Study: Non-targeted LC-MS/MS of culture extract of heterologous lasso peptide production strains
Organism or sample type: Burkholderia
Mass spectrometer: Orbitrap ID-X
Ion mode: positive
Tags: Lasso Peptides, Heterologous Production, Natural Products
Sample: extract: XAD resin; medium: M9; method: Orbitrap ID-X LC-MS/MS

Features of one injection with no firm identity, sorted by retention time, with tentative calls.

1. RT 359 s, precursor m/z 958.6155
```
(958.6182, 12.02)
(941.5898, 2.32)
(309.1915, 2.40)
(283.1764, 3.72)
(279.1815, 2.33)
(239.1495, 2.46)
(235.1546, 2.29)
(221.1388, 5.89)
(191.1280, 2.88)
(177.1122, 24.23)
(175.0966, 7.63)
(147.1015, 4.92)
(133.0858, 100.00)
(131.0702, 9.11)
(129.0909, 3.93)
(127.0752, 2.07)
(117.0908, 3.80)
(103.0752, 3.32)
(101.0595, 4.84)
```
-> By mass alone: 131.0702 C6H11O3+.

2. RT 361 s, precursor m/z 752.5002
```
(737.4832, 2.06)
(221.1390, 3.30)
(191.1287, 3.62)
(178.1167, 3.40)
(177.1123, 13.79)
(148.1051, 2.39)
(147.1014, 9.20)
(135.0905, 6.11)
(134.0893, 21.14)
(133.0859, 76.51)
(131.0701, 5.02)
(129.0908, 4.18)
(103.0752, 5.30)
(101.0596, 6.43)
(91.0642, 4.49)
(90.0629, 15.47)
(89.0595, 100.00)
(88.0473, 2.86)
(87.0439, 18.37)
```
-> Fragments: 177.1123 C8H17O4+, 89.0595 C4H9O2+, 87.0439 C4H7O2+. C34H74NO16+; most likely C34H70O16 as [M+NH4]+. No structure assigned. Likely class: Organooxygen compounds. Confidence 0.81.

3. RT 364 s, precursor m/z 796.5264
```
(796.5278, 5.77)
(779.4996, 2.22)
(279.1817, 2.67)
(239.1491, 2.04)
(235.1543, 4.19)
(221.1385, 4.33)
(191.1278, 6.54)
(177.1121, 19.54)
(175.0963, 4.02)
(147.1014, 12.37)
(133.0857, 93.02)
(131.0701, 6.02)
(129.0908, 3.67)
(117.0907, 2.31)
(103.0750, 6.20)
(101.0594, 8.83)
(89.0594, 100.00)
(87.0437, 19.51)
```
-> C36H78NO17+; most likely C36H74O17 as [M+NH4]+. No structure assigned. Likely class: Organooxygen compounds. Confidence 0.78.

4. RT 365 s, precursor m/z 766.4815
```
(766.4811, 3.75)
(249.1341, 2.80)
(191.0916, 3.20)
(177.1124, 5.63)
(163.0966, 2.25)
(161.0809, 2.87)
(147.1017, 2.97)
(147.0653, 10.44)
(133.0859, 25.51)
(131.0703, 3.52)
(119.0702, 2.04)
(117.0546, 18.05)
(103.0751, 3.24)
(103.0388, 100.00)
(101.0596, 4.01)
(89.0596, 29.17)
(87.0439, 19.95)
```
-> [M+NH4]+ of C34H68O17; best candidate, uncertain: CC(C)(C)OC(=O)COCCOCCOCCOCCOCCOCCOCCOCCOCCOCCOCCOCCOCCOCCO. Likely class: Carboxylic acids and derivatives. Confidence 0.52.
Candidates for C34H68O17 [M+NH4]+, with the chance of each: 0.52 CC(C)(C)OC(=O)COCCOCCOCCOCCOCCOCCOCCOCCOCCOCCOCCOCCOCCOCCO | 0.48 something else

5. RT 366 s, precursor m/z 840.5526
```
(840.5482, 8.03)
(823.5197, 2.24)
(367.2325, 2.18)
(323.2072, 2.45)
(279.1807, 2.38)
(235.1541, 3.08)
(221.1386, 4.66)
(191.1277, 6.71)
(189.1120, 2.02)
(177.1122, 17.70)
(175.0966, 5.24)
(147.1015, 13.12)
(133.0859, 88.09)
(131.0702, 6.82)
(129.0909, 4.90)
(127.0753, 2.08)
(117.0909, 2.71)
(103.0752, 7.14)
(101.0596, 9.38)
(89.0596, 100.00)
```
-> Fragments: 177.1122 C8H17O4+, 147.1015 C7H15O3+, 101.0596 C5H9O2+, 89.0596 C4H9O2+. Best ion formula, uncertain: C38H82NO18+. Confidence 0.57.

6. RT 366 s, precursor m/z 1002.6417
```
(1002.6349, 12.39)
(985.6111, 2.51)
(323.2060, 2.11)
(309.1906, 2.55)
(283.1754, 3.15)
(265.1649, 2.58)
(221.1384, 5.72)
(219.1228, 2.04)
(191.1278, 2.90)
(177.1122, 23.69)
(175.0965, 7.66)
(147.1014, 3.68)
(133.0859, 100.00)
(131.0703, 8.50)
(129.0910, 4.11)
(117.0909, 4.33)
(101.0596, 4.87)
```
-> By mass alone: 131.0703 C6H11O3+.

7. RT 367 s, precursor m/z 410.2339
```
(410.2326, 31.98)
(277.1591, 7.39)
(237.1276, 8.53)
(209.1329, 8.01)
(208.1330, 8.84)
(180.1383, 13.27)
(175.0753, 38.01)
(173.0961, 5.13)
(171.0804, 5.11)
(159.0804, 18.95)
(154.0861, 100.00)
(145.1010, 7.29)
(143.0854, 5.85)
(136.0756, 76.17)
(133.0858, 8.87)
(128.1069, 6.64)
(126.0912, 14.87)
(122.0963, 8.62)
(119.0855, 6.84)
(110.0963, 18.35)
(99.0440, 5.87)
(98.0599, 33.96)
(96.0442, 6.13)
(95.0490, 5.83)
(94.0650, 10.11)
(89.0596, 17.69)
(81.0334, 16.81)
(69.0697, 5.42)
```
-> Best ion formula, uncertain: C25H32NO4+. This ion alone may not settle the call. Confidence 0.71.

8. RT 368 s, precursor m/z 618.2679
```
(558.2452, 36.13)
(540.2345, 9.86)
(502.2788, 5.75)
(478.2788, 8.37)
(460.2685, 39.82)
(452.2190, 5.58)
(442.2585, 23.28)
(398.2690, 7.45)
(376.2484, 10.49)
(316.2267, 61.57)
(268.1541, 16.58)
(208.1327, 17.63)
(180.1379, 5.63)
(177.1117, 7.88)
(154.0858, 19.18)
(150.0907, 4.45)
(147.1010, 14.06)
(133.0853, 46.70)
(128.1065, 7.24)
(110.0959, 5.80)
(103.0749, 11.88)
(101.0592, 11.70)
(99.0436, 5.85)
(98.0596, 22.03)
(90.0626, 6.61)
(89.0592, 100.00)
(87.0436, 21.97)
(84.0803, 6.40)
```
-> C30H45KNO10+; most likely C30H45NO10 as [M+K]+. No structure assigned. This scan alone may not settle the call. Confidence 0.77.
Candidates for C30H45NO10 [M+K]+, with the chance of each: 0.20 CC(=O)OCC1(O)CC(C=CC(C)=CCC2OC(C)C(NC(=O)C=CC(C)OC(C)=O)CC2C)OC(CC(=O)O)C1 | 0.80 something else

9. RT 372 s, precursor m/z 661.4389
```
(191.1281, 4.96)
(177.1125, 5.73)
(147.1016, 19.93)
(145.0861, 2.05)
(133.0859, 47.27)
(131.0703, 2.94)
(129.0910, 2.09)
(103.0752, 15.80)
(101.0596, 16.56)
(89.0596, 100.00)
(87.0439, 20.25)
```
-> Best ion formula, uncertain: C31H65O14+. This ion alone may not settle the call. Confidence 0.72.

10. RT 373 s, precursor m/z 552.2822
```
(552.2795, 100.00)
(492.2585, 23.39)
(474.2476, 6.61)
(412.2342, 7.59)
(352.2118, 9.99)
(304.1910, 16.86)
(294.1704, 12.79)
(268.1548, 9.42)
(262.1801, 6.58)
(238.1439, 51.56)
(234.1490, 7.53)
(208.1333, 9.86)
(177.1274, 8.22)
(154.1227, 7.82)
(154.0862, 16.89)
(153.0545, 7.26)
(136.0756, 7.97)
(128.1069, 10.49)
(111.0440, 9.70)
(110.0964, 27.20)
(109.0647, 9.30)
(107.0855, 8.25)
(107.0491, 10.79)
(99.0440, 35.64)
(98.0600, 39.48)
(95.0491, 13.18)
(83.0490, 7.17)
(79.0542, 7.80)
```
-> C28H42NO10+; most likely C28H41NO10 as [M+H]+. No structure assigned. Confidence 0.76.

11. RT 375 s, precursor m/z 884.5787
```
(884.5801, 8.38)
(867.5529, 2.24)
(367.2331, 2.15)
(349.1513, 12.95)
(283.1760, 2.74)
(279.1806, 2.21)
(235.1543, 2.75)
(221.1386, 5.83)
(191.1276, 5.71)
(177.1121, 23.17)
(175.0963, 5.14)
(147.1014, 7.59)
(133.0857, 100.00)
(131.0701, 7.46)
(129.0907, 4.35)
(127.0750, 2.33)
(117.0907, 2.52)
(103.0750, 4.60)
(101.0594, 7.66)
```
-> By mass alone: 147.1014 C7H15O3+, 131.0701 C6H11O3+, 101.0594 C5H9O2+.

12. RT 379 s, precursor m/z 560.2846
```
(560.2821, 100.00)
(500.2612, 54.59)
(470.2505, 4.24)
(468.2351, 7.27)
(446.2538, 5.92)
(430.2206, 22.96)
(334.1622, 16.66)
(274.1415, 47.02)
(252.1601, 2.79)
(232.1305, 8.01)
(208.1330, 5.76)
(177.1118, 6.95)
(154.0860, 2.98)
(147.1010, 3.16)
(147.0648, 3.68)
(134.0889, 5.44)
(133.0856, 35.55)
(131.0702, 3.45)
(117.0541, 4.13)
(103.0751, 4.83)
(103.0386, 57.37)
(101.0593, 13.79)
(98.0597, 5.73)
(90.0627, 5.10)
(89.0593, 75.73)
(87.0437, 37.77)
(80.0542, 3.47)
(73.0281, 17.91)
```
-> Best ion formula, uncertain: C28H43NNaO9+. This scan alone may not settle the call. Confidence 0.75.
Candidates for C28H43NO9 [M+Na]+, with the chance of each: 0.11 CCC(=O)OC(C)C=CC(=O)NC1CC(C)C(CC=C(C)C=CC2OC(C)(O)C(O)C3(CO3)C2O)OC1C | 0.03 CC(=O)OC(C)C=CC(=O)NC1CC(C)C(CC=C(C)C=CC2CC(C)(O)CC(O)(CC(=O)O)O2)OC1C | 0.86 something else

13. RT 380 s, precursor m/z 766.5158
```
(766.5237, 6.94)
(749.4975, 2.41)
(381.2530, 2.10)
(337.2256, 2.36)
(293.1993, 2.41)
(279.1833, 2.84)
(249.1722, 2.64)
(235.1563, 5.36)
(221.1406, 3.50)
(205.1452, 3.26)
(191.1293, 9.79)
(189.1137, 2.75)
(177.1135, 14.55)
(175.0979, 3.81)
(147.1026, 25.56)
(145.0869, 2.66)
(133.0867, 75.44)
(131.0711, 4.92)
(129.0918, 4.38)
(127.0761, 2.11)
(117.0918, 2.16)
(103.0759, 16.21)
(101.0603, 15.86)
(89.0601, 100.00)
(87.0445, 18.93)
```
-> C35H76NO16+; most likely C35H72O16 as [M+NH4]+. No structure assigned. Likely class: Organooxygen compounds. Confidence 0.84.

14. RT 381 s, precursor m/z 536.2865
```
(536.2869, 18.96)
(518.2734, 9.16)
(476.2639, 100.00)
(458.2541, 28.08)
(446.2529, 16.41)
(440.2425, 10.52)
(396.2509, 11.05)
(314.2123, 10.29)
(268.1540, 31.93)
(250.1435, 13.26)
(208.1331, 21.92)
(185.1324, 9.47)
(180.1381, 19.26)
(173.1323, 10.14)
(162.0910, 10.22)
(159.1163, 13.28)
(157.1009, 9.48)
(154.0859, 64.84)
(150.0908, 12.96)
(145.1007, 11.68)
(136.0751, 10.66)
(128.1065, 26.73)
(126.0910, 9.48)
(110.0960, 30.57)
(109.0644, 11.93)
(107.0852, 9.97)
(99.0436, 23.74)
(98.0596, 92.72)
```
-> Main product ions: 476.2639 C26H38NO7+, 268.1540 C14H22NO4+, 154.0859 C8H12NO2+, 98.0596 C5H8NO+. [M+H]+ of C28H41NO9; a weak lead is Thailanstatin A, CC(=O)OC(C)C=CC(=O)NC1CC(C)C(CC=C(C)C=CC2OC(CC(=O)O)CC3(CO3)C2O)OC1C or something close to it. Confidence 0.51.
Candidates for C28H41NO9 [M+H]+, with the chance of each: 0.34 Thailanstatin A, CC(=O)OC(C)C=CC(=O)NC1CC(C)C(CC=C(C)C=CC2OC(CC(=O)O)CC3(CO3)C2O)OC1C | 0.66 something else

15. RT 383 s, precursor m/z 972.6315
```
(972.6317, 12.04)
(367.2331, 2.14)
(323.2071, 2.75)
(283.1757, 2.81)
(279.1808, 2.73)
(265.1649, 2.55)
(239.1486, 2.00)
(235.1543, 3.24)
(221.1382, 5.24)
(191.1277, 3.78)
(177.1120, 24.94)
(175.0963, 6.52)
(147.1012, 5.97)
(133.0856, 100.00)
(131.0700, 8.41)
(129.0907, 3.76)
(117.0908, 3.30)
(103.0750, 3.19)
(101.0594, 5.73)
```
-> By mass alone: 147.1012 C7H15O3+, 131.0700 C6H11O3+, 101.0594 C5H9O2+.

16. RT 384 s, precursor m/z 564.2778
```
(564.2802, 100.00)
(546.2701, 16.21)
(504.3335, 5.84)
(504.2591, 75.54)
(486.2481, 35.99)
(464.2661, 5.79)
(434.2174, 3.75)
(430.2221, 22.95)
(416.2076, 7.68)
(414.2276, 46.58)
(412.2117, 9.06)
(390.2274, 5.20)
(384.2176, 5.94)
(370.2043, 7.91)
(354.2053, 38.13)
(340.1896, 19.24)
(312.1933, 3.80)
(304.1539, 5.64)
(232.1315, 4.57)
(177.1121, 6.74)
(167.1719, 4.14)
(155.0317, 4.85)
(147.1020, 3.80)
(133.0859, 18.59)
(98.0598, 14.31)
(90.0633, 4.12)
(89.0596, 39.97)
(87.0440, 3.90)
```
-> Main product ions: 504.2591 C27H38NO8+, 486.2481 C27H36NO7+, 414.2276 C24H32NO5+, 89.0596 C4H9O2+. [M+Na]+ of C27H43NO10; a weak lead is CC(=O)OC(C)C=CC(=O)NC1CC(C)C(CC=C(C)C=CC2OC(C)(O)C(O)C(O)(CO)C2O)OC1C or something close to it. Confidence 0.51.
Candidates for C27H43NO10 [M+Na]+, with the chance of each: 0.37 CC(=O)OC(C)C=CC(=O)NC1CC(C)C(CC=C(C)C=CC2OC(C)(O)C(O)C(O)(CO)C2O)OC1C | 0.63 something else

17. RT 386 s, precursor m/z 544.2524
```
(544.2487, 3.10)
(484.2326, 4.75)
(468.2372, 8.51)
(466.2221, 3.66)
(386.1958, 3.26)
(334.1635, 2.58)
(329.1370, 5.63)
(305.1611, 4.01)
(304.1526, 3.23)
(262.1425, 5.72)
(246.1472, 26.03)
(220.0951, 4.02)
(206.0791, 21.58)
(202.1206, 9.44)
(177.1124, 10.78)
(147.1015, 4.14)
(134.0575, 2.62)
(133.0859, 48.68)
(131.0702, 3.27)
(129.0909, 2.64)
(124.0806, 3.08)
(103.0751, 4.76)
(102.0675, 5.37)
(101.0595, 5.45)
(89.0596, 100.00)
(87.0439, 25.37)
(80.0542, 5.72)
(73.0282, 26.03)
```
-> C27H39NNaO9+; most likely C27H39NO9 as [M+Na]+. No structure assigned. This scan alone may not settle the call. Confidence 0.90.

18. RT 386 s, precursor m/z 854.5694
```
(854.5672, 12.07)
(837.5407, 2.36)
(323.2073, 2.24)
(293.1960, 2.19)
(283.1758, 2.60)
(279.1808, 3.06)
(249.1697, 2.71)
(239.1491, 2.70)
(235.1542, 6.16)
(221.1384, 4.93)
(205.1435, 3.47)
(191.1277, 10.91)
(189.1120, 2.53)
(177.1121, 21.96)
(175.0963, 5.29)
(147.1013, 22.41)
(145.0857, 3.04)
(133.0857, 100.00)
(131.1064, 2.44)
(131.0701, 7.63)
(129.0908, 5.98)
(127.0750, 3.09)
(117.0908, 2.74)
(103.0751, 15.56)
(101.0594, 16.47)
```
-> Best ion formula, uncertain: C39H84NO18+. Confidence 0.67.

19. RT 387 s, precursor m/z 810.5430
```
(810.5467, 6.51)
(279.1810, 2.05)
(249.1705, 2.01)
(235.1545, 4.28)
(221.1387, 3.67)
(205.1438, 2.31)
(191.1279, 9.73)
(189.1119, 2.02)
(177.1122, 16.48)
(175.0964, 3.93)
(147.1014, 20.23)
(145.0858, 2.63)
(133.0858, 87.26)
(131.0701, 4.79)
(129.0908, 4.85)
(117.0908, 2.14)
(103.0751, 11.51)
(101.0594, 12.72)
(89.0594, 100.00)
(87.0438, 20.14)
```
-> By mass alone: 147.1014 C7H15O3+, 89.0594 C4H9O2+, 87.0438 C4H7O2+. Often a marker: 89.0594 (polyethylene glycol unit); isomers are possible.
